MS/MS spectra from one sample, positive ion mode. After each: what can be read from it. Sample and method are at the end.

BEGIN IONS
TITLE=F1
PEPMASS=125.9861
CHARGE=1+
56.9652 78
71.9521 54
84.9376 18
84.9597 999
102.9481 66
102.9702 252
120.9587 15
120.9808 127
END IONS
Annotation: Probably not a sample metabolite as such: calcium adduct ion, CaC3H4NO2+. (p = 0.65). Elutes at 5.0 min.

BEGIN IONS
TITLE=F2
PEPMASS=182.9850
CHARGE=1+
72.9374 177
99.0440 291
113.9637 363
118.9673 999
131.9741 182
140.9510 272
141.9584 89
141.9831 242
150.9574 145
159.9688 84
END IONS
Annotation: Reads as inorganic or metal-containing ion. (p = 0.80). Elutes at 5.1 min.

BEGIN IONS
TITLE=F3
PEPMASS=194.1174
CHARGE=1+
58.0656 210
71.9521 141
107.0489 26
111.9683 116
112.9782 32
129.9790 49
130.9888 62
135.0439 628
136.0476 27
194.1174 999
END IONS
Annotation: C11H16NO2+; most likely C11H16NO2 as [M]+. No structure assigned. (p = 0.81). Elutes at 4.7 min.
Candidates for C11H16NO2 [M]+, with the chance of each: (4-carboxyphenyl)methyl-trimethylazanium, C[N+](C)(C)Cc1ccc(C(=O)O)cc1 (48%); (3-carboxyphenyl)methyl-trimethylazanium, C[N+](C)(C)Cc1cccc(C(=O)O)c1 (3%); other (49%)
Annotated peaks: 194.1174 C11H16NO2+ precursor; 135.0439 C8H7O2+ (C3H9N lost); 107.0489 C7H7O+ (C4H9NO lost); 58.0656 C3H8N+

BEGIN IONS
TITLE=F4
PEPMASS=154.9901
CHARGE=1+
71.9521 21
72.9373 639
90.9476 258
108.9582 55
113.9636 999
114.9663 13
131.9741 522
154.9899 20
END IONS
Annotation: Reads as inorganic or metal-containing ion. (p = 0.80). Elutes at 5.1 min.

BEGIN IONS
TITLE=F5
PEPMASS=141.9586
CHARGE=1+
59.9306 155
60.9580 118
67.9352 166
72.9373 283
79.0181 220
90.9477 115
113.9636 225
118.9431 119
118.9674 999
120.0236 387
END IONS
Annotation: Reads as inorganic or metal-containing ion. (p = 0.80). Elutes at 4.7 min.

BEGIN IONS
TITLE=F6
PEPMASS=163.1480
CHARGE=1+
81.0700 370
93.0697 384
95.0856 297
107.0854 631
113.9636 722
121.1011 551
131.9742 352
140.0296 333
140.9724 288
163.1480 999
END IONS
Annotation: Ion formula C12H19+; adduct and structure open. (p = 0.99). Elutes at 4.9 min.
Annotated peaks: 163.1480 C12H19+ precursor; 121.1011 C9H13+ (C3H6 lost); 107.0854 C8H11+ (C4H8 lost); 95.0856 C7H11+ (C5H8 lost); 93.0697 C7H9+ (C5H10 lost); 81.0700 C6H9+ (C6H10 lost)

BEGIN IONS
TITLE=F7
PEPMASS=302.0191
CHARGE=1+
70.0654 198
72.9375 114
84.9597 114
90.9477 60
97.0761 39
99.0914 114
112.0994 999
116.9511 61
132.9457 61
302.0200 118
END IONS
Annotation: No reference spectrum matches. Formula: undetermined. By mass alone: 99.0914 C5H11N2+, 70.0654 C4H8N+. Commonly read as 70.0654 (proline immonium), though other structures fit. Elutes at 5.1 min.

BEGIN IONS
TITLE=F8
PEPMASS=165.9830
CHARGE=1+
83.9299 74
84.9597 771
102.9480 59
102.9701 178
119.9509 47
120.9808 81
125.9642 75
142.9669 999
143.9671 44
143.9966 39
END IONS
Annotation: Reads as inorganic or metal-containing ion. (p = 0.80). Elutes at 4.7 min.

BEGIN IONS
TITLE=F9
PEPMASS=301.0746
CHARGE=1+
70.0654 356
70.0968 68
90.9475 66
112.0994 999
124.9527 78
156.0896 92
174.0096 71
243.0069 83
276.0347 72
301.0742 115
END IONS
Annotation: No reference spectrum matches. Formula: undetermined. By mass alone: 70.0654 C4H8N+. Commonly read as 70.0654 (proline immonium), though other structures fit. Elutes at 4.8 min.

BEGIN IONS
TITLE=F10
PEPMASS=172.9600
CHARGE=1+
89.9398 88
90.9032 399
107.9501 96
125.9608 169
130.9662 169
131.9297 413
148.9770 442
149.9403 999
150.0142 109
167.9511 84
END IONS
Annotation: Reads as inorganic or metal-containing ion. (p = 0.80). Elutes at 5.0 min.

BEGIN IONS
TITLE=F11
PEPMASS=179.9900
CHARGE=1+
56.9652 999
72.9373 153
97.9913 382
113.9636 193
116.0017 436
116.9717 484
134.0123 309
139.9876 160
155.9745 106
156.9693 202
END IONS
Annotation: Reads as inorganic or metal-containing ion. (p = 0.80). Elutes at 5.3 min.

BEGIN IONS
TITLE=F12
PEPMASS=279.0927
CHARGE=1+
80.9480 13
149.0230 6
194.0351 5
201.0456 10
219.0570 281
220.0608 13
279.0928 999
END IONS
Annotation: Best ion formula, uncertain: C18H16OP+. Elutes at 4.7 min.

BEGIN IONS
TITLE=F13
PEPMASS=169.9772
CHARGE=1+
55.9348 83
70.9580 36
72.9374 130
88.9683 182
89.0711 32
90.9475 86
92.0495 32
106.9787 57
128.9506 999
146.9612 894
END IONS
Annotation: Reads as inorganic or metal-containing ion. (p = 0.80). Elutes at 4.8 min.

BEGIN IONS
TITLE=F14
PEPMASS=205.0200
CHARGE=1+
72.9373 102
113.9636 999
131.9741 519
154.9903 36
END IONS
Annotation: Reads as inorganic or metal-containing ion. (p = 0.80). Elutes at 5.2 min.

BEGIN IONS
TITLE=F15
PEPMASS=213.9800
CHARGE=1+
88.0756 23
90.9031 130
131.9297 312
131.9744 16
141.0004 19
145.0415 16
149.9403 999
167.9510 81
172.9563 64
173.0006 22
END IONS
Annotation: Reads as inorganic or metal-containing ion. (p = 0.80). Elutes at 5.3 min.

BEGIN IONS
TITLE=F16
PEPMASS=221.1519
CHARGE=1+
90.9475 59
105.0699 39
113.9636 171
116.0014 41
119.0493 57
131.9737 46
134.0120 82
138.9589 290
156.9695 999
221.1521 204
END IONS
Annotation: Best ion formula, uncertain: C12H22NaO2+. This ion alone may not settle the call. Some main peaks are unassigned, so the spectrum may be mixed. Elutes at 4.9 min.

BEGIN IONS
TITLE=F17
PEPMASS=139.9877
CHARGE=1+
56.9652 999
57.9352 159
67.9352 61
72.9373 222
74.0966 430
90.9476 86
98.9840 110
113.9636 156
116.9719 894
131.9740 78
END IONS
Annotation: Reads as inorganic or metal-containing ion. (p = 0.80). Elutes at 5.2 min.

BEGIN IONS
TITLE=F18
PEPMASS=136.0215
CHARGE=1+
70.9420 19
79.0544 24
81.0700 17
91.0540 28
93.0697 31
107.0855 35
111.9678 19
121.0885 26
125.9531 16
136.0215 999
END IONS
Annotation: Best ion formula, uncertain: C7H6NS+. Elutes at 4.9 min.

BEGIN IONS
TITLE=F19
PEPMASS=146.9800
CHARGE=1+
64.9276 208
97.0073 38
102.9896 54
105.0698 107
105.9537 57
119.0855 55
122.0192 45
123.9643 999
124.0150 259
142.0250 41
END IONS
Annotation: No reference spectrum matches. Formula: undetermined. Elutes at 4.7 min.

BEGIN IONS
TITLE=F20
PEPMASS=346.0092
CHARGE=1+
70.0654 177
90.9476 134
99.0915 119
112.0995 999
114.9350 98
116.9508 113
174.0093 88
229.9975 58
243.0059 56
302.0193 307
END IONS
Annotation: Probably not a sample metabolite as such: iron adduct ion, FeC10H14N2O8+. (p = 0.67). Elutes at 5.1 min.

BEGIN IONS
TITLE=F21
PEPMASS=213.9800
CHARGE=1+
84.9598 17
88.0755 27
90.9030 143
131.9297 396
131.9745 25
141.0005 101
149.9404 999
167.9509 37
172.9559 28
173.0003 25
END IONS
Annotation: Reads as inorganic or metal-containing ion. (p = 0.80). Elutes at 4.8 min.

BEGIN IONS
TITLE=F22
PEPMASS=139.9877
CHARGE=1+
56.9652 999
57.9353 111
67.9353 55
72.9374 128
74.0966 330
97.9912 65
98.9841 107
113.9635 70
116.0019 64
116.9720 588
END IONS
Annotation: Reads as inorganic or metal-containing ion. (p = 0.80). Elutes at 4.7 min.

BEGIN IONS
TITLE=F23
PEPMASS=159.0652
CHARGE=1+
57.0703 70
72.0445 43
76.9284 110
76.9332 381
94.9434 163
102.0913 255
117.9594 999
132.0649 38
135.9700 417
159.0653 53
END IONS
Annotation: Reads as inorganic or metal-containing ion. (p = 0.80). Elutes at 4.8 min.

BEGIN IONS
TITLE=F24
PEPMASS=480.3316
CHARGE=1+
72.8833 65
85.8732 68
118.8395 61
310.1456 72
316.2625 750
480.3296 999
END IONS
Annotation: Best ion formula, uncertain: C27H46NO6+. (p = 0.84). Elutes at 4.7 min.
Annotated peaks: 480.3296 C27H46NO6+ precursor; 316.2625 C21H34NO+

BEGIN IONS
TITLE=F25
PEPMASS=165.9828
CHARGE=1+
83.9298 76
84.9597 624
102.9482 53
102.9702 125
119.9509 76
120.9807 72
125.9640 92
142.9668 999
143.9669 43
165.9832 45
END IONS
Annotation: Reads as inorganic or metal-containing ion. (p = 0.80). Elutes at 5.2 min.

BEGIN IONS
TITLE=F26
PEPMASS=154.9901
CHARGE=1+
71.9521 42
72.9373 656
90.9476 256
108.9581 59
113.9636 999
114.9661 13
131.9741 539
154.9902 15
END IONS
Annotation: Reads as inorganic or metal-containing ion. (p = 0.80). Elutes at 4.6 min.

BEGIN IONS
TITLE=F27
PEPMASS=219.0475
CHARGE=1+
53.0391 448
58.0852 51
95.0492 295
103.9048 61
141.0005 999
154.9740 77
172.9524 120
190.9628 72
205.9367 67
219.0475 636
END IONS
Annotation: [M+H]+ of C12H10O2S, probably Diphenylsulfone, O=S(=O)(c1ccccc1)c1ccccc1. A better scan would help confirm this. (p = 0.84). Elutes at 4.7 min.
Candidates for C12H10O2S [M+H]+, with the chance of each: Diphenylsulfone, O=S(=O)(c1ccccc1)c1ccccc1 (84%); other (16%)
Annotated peaks: 219.0475 C12H11O2S+ precursor; 141.0005 C6H5O2S+ (*S(=O)(=O)c1ccccc1); 95.0492 C6H7O+; 53.0391 C4H5+

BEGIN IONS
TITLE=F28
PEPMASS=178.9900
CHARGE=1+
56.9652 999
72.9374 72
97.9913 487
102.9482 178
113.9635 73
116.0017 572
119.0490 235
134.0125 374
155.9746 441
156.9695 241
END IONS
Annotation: Reads as inorganic or metal-containing ion. (p = 0.80). Elutes at 4.8 min.

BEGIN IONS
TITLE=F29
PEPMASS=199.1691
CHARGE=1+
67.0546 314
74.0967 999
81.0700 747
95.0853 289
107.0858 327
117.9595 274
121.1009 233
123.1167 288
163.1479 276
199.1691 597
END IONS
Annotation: C12H23O2+; most likely C12H22O2 as [M+H]+. No structure assigned. (p = 0.83). Elutes at 4.9 min.
Annotated peaks: 199.1691 C12H23O2+ precursor; 163.1479 C12H19+ (2 H2O lost); 123.1167 C9H15+ (C3H8O2 lost); 121.1009 C9H13+ (C3H10O2 lost); 107.0858 C8H11+ (C4H12O2 lost); 95.0853 C7H11+; 81.0700 C6H9+; 67.0546 C5H7+

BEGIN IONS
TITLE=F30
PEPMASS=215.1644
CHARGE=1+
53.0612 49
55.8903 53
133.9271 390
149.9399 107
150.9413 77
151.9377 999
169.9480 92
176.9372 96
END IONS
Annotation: Reads as inorganic or metal-containing ion. (p = 0.80). Elutes at 4.7 min.

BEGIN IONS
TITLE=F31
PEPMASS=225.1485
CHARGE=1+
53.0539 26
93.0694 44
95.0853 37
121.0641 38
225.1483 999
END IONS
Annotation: C13H21O3+; most likely C13H20O3 as [M+H]+. No structure assigned. (p = 0.70). Elutes at 4.8 min.
Candidates for C13H20O3 [M+H]+, with the chance of each: CCOC1(C)CC2OCC3=CCCCC32O1 (10%); CCCCC1=C(CC2(C)OC2C)COC1=O (in silico) (6%); other (84%)
Annotated peaks: 225.1483 C13H21O3+ precursor; 121.0641 C8H9O+; 95.0853 C7H11+; 93.0694 C7H9+

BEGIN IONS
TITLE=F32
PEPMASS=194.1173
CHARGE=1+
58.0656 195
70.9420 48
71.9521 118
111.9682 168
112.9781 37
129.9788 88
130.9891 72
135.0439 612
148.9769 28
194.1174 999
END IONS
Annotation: C11H16NO2+; most likely C11H16NO2 as [M]+. No structure assigned. (p = 0.81). Elutes at 5.2 min.
Candidates for C11H16NO2 [M]+, with the chance of each: (4-carboxyphenyl)methyl-trimethylazanium, C[N+](C)(C)Cc1ccc(C(=O)O)cc1 (48%); (3-carboxyphenyl)methyl-trimethylazanium, C[N+](C)(C)Cc1cccc(C(=O)O)c1 (3%); other (49%)
Annotated peaks: 194.1174 C11H16NO2+ precursor; 135.0439 C8H7O2+ (C3H9N lost); 58.0656 C3H8N+

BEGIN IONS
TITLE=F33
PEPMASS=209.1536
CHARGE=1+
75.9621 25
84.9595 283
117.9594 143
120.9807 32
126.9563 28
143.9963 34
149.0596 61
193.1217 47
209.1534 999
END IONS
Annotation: Best ion formula, uncertain: C13H21O2+. A better scan would help confirm this. Elutes at 5.1 min.

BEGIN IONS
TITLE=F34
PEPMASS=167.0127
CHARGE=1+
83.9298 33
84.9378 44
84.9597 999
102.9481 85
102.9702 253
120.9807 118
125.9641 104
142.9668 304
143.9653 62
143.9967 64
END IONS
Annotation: Reads as inorganic or metal-containing ion. (p = 0.80). Elutes at 5.1 min.

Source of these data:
Species: Rattus norvegicus
Mass spectrometer: Q Exactive
Preparation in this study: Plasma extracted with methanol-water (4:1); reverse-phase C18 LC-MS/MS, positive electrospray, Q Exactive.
Treatment: prebiotic diet
Strain: Sprague-Dawley
Material: blood plasma
Extract: methanol-water (4:1)
Light cycle: circadian disruption
Time: day 60
Latitude and longitude as deposited: 40.10 N, 102.50 W
Method: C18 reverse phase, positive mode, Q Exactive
Data set: ONR Primary - Rat - plasma
Accession: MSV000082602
